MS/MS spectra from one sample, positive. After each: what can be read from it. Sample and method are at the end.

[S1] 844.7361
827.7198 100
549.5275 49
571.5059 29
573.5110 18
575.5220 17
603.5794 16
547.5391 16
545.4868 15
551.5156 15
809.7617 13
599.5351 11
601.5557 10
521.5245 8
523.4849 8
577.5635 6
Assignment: Ion formula probably C53H98NO6+. RT = 1624 s

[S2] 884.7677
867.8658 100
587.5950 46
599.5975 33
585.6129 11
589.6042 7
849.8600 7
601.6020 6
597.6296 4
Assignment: Ion formula probably C56H102NO6+. This scan alone may not settle the call. Some main peaks are unassigned, so the spectrum may be mixed. RT = 1626 s

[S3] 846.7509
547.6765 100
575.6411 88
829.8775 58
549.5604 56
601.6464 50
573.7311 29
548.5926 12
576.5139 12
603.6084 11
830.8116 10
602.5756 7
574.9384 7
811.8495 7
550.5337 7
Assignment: Ion formula probably C53H100NO6+. RT = 1633 s

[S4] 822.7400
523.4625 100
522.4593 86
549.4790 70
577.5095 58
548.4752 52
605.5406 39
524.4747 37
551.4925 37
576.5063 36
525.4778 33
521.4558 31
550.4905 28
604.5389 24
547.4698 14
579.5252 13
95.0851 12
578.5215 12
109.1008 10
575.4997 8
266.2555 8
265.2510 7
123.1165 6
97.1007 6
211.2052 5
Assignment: Low-mass fragments fit 123.1165 C9H15+, 109.1008 C8H13+, 97.1007 C7H13+, 95.0851 C7H11+. RT = 1634 s

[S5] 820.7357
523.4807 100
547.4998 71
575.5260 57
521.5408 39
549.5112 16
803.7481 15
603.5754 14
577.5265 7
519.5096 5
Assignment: The ion is C51H98NO6+. This scan alone may not settle the call. RT = 1639 s

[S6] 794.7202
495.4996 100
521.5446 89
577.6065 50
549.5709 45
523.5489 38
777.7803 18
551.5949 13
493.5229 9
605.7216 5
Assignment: The ion is C49H96NO6+. This scan alone may not settle the call. RT = 1640 s

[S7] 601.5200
601.5168 100 C39H69O4+ (precursor)
95.0851 73 C7H11+
109.1009 45 C8H13+
121.1010 39 C9H13+
135.1166 35 C10H15+
123.1166 28 C9H15+
263.2366 24 C18H31O+
97.1008 20 C7H13+
149.1323 19 C11H17+
93.0695 19 C7H9+
107.0852 19 C8H11+
265.2523 18 C18H33O+
137.1323 15 C10H17+
133.1010 13 C10H13+
163.1480 13 C12H19+
161.1323 11 C12H17+
111.1166 10 C8H15+
247.2420 10 C18H31+
175.1479 10 C13H19+
151.1480 9 C11H19+
147.1167 8 C11H15+
245.2261 8 C18H29+
119.0853 8 C9H11+
91.0538 7 C7H7+
105.0695 6 C8H9+
153.1271 6 C10H17O+
165.1637 5 C12H21+
111.0801 5 C7H11O+
177.1635 4 C13H21+
545.4908 4 C36H65O3+ (C3H4O lost)
97.0644 4 C6H9O+
96.0884 4
189.1633 3 C14H21+
139.1116 3 C9H15O+
264.2399 3
527.4805 3 C36H63O2+ (C3H6O2 lost)
Assignment: Ion C39H69O4+, likely [M+H-H2O]+ of C39H70O5; structure open. Confidence 0.84. RT = 1643 s

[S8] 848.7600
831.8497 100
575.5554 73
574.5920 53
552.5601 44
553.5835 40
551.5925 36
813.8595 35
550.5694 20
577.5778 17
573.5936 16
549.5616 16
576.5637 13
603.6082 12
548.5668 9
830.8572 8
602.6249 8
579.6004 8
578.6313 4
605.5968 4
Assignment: Ion formula probably C53H100NO6+. The selected precursor is its M+2 isotope peak. RT = 1648 s

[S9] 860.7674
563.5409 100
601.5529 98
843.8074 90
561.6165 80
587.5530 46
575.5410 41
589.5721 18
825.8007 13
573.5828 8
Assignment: The ion is C54H102NO6+. This scan alone may not settle the call. RT = 1651 s

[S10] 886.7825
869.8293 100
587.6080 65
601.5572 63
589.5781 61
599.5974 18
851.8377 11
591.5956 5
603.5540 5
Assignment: Ion formula probably C56H104NO6+. RT = 1654 s

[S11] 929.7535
647.6428 100
673.6642 50 C49H85+
625.6293 42 C44H81O+
599.6113 24
649.6377 12
648.6602 10
597.6140 9
623.6596 8
911.9824 7
674.6622 7
626.6159 5
Assignment: Ion C59H102NaO6+, likely [M+Na]+ of C59H102O6; structure open. Class: Glycerolipids. This scan alone may not settle the call. Confidence 0.90. RT = 1658 s

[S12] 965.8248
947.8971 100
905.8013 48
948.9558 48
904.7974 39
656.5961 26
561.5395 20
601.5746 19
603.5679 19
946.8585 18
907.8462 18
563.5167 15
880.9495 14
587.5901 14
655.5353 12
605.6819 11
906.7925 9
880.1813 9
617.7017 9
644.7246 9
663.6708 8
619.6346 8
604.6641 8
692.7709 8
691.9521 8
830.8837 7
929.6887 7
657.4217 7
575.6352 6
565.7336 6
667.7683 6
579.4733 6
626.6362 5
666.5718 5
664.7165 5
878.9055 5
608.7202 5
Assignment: Ion formula probably C61H109N2O6+. This ion alone may not settle the call. RT = 1659 s

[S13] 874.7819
575.5638 100
603.5354 44 C39H71O4+
857.7795 36 C55H103NO5+•
601.5764 34 C37H77O5+
577.5126 23
Assignment: Ion formula probably C55H104NO6+. This scan alone may not settle the call. Confidence 0.81. RT = 1664 s

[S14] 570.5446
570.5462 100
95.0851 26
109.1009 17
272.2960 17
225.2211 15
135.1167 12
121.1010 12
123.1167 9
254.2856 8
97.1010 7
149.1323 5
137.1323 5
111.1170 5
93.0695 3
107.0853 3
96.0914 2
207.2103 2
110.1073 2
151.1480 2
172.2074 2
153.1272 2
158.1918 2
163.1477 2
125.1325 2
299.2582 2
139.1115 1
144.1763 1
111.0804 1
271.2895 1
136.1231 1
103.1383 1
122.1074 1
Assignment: Low-mass fragments fit 163.1477 C12H19+, 153.1272 C10H17O+, 151.1480 C11H19+, 149.1323 C11H17+, 139.1115 C9H15O+, 137.1323 C10H17+, 135.1167 C10H15+, 125.1325 C9H17+, 123.1167 C9H15+, 121.1010 C9H13+, 111.1170 C8H15+, 111.0804 C7H11O+, 109.1009 C8H13+, 107.0853 C8H11+, 97.1010 C7H13+, 95.0851 C7H11+, 93.0695 C7H9+. RT = 1665 s

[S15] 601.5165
601.5179 100 C39H69O4+ (precursor)
95.0851 38 C7H11+
109.1009 26 C8H13+
121.1010 21 C9H13+
135.1167 20 C10H15+
263.2365 19 C18H31O+
265.2521 16 C18H33O+
123.1166 16 C9H15+
97.1008 12 C7H13+
149.1323 12 C11H17+
107.0852 9 C8H11+
93.0695 9 C7H9+
137.1323 8 C10H17+
163.1479 7 C12H19+
247.2417 7 C18H31+
245.2261 7 C18H29+
161.1323 6 C12H17+
111.1165 6 C8H15+
133.1010 6 C10H13+
545.4921 6 C36H65O3+ (C3H4O lost)
175.1479 5 C13H19+
151.1479 5 C11H19+
147.1167 5 C11H15+
119.0853 4 C9H11+
165.1634 4 C12H21+
527.4815 3 C36H63O2+ (C3H6O2 lost)
153.1272 3 C10H17O+
177.1635 3 C13H21+
105.0695 3 C8H9+
91.0538 2 C7H7+
339.2889 2 C21H39O3+
139.1117 2 C9H15O+
111.0801 2 C7H11O+
189.1635 2 C14H21+
167.1427 2 C11H19O+
97.0645 2 C6H9O+
Assignment: Ion formula probably C39H69O4+. Confidence 0.85. RT = 1668 s

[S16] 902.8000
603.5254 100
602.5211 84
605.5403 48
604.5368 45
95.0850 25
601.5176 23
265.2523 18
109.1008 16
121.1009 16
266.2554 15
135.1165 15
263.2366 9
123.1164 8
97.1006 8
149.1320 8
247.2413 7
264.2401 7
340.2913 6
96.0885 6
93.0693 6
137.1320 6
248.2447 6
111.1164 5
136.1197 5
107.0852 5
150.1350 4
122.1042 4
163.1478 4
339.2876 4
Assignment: Low-mass fragments fit 149.1320 C11H17+, 137.1320 C10H17+, 135.1165 C10H15+, 123.1164 C9H15+, 121.1009 C9H13+, 109.1008 C8H13+, 97.1006 C7H13+, 95.0850 C7H11+, 93.0693 C7H9+. RT = 1668 s

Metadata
Acquired on: LTQ Velos ETD
Method: LC-MS/MS lipidomics, positive mode
Run type: pooled QC
Study: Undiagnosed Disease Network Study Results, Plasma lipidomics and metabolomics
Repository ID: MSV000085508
